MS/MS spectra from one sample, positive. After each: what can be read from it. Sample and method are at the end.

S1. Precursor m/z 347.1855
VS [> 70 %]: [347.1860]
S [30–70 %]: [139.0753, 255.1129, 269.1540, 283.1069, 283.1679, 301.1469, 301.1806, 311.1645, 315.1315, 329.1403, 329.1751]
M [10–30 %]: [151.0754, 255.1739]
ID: Ion formula C20H27O5+; adduct and structure open. RT = 411 s.
Annotated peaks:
  139.0753 C8H11O2+
  151.0754 C9H11O2+ (loss of C11H16O3)
  255.1739 C18H23O+ (loss of C2H4O4)
  269.1540 C18H21O2+ (loss of C2H6O3)
  301.1806 C19H25O3+ (loss of CH2O2)
  311.1645 C20H23O3+ (loss of 2 H2O)
  329.1751 C20H25O4+ (loss of H2O)
  347.1860 C20H27O5+ precursor

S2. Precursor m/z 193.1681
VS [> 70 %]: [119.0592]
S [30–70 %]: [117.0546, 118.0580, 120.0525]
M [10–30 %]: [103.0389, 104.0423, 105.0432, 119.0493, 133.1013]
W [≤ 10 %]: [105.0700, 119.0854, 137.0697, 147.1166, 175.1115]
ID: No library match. No formula scored well. Low-mass fragments fit 147.1166 C11H15+, 133.1013 C10H13+, 119.0854 C9H11+, 105.0700 C8H9+. RT = 416 s

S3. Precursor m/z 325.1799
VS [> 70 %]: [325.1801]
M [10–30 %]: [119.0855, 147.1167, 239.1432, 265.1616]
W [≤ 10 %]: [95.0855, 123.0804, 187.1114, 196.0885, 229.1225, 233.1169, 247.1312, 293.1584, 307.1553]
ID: Ion formula probably C21H25O3+. RT = 428 s.
Annotated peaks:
  95.0855 C7H11+
  119.0855 C9H11+
  123.0804 C8H11O+
  147.1167 C11H15+ (loss of C10H10O3)
  187.1114 C13H15O+ (loss of C8H10O2)
  196.0885 C14H12O+•
  229.1225 C15H17O2+ (loss of C6H8O)
  233.1169 C14H17O3+ (loss of C7H8)
  239.1432 C17H19O+ (loss of C4H6O2)
  325.1801 C21H25O3+ precursor

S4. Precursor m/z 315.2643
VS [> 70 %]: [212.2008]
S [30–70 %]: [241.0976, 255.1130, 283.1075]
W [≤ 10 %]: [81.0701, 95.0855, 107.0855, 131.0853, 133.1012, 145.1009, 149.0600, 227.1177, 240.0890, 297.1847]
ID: Ion formula C17H35N2O3+; adduct and structure open. Some main peaks are unassigned, so the spectrum may be mixed. RT = 431 s

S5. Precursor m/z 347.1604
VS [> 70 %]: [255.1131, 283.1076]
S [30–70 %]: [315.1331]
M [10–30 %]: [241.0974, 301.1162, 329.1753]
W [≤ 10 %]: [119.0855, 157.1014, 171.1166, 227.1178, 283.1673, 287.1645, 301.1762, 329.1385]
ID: Likely formula C18H22N2O5 ([M+H]+, ion C18H23N2O5+). RT = 433 s.
Annotated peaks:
  119.0855 C9H11+
  157.1014 C12H13+ (loss of C6H10N2O5)
  171.1166 C13H15+ (loss of C5H8N2O5)
  227.1178 C14H15N2O+ (loss of C4H8O4)
  241.0974 C14H13N2O2+ (loss of C4H10O3)
  255.1131 C15H15N2O2+ (loss of C3H8O3)
  283.1076 C16H15N2O3+ (loss of C2H8O2)
  315.1331 C17H19N2O4+ (loss of CH4O)

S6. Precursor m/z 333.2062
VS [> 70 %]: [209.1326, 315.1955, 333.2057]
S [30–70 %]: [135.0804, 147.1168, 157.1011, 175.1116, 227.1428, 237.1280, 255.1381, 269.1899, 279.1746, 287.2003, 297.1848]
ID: Likely formula C20H28O4 ([M+H]+, ion C20H29O4+). RT = 440 s.
Annotated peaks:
  135.0804 C9H11O+ (loss of C11H18O3)
  147.1168 C11H15+ (loss of C9H14O4)
  157.1011 C12H13+ (loss of C8H16O4)
  175.1116 C12H15O+ (loss of C8H14O3)
  227.1428 C16H19O+ (loss of C4H10O3)
  237.1280 C17H17O+ (loss of C3H12O3)
  255.1381 C17H19O2+ (loss of C3H10O2)
  269.1899 C19H25O+ (loss of CH2O2 + H2O)
  279.1746 C20H23O+ (loss of 3 H2O)
  287.2003 C19H27O2+ (loss of CH2O2)
  297.1848 C20H25O2+ (loss of 2 H2O)
  315.1955 C20H27O3+ (loss of H2O)
  333.2057 C20H29O4+ precursor
Structure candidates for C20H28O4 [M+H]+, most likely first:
  0.08 CC(C)(O)c1ccc2c(c1)C(O)CC1C(C)(C(=O)O)CCCC21C
  0.07 CC(C)C1=CC2C3C(C(C(C)C)=CC(=O)C3(C)O)C1C(=O)C2(C)O
  0.85 not listed

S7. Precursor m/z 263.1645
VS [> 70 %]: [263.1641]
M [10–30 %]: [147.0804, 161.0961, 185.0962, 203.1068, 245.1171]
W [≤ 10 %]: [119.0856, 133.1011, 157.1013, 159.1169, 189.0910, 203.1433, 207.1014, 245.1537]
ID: Ion formula C16H23O3+; adduct and structure open. RT = 457 s.
Annotated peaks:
  119.0856 C9H11+ (loss of C7H12O3)
  133.1011 C10H13+ (loss of C6H10O3)
  147.0804 C10H11O+ (loss of C6H12O2)
  157.1013 C12H13+ (loss of C4H10O3)
  159.1169 C12H15+ (loss of C4H8O3)
  161.0961 C11H13O+ (loss of C5H10O2)
  185.0962 C13H13O+ (loss of C3H10O2)
  189.0910 C12H13O2+ (loss of C4H10O)
  203.1068 C13H15O2+ (loss of C3H8O)
  203.1433 C14H19O+ (loss of C2H4O2)
  207.1014 C12H15O3+ (loss of C4H8)
  245.1537 C16H21O2+ (loss of H2O)
  263.1641 C16H23O3+ precursor

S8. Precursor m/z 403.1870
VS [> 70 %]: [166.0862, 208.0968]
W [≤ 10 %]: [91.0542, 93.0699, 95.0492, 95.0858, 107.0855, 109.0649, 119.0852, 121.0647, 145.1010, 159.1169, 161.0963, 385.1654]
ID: Ion formula probably C21H27N2O6+. RT = 460 s.
Annotated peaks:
  91.0542 C7H7+
  93.0699 C7H9+
  95.0492 C6H7O+
  95.0858 C7H11+
  107.0855 C8H11+
  109.0649 C7H9O+
  119.0852 C9H11+
  121.0647 C8H9O+
  145.1010 C11H13+
  159.1169 C12H15+
  161.0963 C11H13O+
  166.0862 C9H12NO2+
  208.0968 C11H14NO3+ (loss of C10H13NO3)
Structure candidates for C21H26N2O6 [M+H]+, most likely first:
  0.08 COc1ccccc1NC(=O)C(C)OC(=O)CCN1C(=O)C2CCCCC2C1=O
  0.06 CCOc1ccccc1NC(=O)COC(=O)CCN1C(=O)C2CCCCC2C1=O
  0.86 not listed

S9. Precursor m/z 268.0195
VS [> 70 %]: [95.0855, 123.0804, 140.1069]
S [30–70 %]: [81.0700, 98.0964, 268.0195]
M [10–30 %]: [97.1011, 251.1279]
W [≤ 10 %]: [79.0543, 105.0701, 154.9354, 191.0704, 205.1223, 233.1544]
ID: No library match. No formula scored well. RT = 463 s

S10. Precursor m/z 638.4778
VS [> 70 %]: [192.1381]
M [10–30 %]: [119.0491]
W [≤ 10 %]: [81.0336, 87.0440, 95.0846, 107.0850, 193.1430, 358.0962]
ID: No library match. Candidate ion formulas, none certain: C40H64NO5+ (86% of fragment height); C33H69NO8P+ (86% of fragment height). Under C40H64NO5+: fragments: 192.1381 C12H18NO+, 119.0491 C8H7O+, 87.0440 C4H7O2+. RT = 471 s

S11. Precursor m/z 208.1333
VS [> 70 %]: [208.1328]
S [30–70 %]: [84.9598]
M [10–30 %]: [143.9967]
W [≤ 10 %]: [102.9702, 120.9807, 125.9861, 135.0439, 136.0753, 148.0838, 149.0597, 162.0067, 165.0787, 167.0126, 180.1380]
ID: Ion formula probably C12H18NO2+. The call may need more than this one scan. RT = 490 s

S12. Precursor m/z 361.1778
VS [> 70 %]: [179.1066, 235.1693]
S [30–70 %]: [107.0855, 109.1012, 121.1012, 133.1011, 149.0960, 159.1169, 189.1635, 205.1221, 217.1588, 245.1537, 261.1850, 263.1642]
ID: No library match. Candidate ion formulas, none certain: C17H30O6P+ (87% of fragment height); C22H26NaO3+ (96% of fragment height). If right, neutral C17H29O6P, [M+H]+. Under C17H30O6P+: fragment formulas: 263.1642 C16H23O3+, 261.1850 C17H25O2+, 245.1537 C16H21O2+, 235.1693 C15H23O2+, 217.1588 C15H21O+, 205.1221 C13H17O2+, 189.1635 C14H21+, 179.1066 C11H15O2+, 159.1169 C12H15+, 149.0960 C10H13O+, 133.1011 C10H13+, 121.1012 C9H13+, 109.1012 C8H13+, 107.0855 C8H11+. RT = 510 s

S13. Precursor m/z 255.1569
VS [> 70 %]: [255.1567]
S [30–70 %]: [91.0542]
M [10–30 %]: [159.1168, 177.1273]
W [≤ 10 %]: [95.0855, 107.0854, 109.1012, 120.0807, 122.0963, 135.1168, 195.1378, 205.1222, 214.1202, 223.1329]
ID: Likely formula C12H24O4 ([M+Na]+, ion C12H24NaO4+). Another ion of the same compound would help confirm this. RT = 514 s.
Annotated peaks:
  91.0542 C7H7+ (loss of C5H17NaO4)
  95.0855 C7H11+ (loss of C5H13NaO4)
  107.0854 C8H11+ (loss of C4H13NaO4)
  109.1012 C8H13+ (loss of C4H11NaO4)
  135.1168 C10H15+ (loss of C2H9NaO4)
  159.1168 C12H15+ (loss of H9NaO4)
  177.1273 C12H17O+ (loss of H7NaO3)
  195.1378 C12H19O2+ (loss of H5NaO2)
  255.1567 C12H24NaO4+ precursor

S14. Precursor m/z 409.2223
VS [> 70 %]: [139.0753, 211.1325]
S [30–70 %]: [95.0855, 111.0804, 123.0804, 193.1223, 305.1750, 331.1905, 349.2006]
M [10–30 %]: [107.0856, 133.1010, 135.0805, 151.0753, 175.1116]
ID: Ion formula probably C22H33O7+. RT = 520 s.
Annotated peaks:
  95.0855 C7H11+
  107.0856 C8H11+
  111.0804 C7H11O+
  123.0804 C8H11O+
  133.1010 C10H13+
  135.0805 C9H11O+
  139.0753 C8H11O2+
  151.0753 C9H11O2+
  175.1116 C12H15O+
  193.1223 C12H17O2+
  211.1325 C12H19O3+ (loss of C10H14O4)
  305.1750 C18H25O4+ (loss of C4H8O3)
  331.1905 C20H27O4+ (loss of C2H6O3)
  349.2006 C20H29O5+ (loss of C2H4O2)
Structure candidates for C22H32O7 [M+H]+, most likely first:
  0.15 C=C1C(=O)OC2CC1C(OC(C)=O)CC1(C)OC1CCC1(C)OC1CCC2(C)O
  0.05 Mangromicin I, C=C1C(=O)CC2OC(=O)C(=C(O)C2CC)CCC2(C)CC(C)C(O2)C(O)C1OC
  0.80 not listed

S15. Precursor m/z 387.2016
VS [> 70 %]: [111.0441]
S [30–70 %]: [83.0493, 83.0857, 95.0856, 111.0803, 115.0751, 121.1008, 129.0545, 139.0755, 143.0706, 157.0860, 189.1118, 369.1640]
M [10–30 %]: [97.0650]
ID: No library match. Candidate ion formulas, none certain: C19H31O8+ (96% of fragment height). Under C19H31O8+: main product ions: 189.1118 C9H17O4+, 157.0860 C8H13O3+, 143.0706 C7H11O3+, 139.0755 C8H11O2+, 129.0545 C6H9O3+, 121.1008 C9H13+, 115.0751 C6H11O2+, 111.0803 C7H11O+, 111.0441 C6H7O2+, 97.0650 C6H9O+, 95.0856 C7H11+, 83.0857 C6H11+, 83.0493 C5H7O+. RT = 522 s

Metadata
Source given for the study: environmental samples
MS platform: Q Exactive
Study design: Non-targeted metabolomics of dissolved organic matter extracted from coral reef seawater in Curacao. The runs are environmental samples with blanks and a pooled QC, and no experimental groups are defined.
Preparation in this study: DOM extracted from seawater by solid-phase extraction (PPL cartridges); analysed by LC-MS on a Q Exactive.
Sample: setting: coral reef; method: Q Exactive LC-MS; material: coral reef seawater dissolved organic matter; extract: solid-phase extraction (PPL)
Study: DOM - Curacao Coral Reef
Accession: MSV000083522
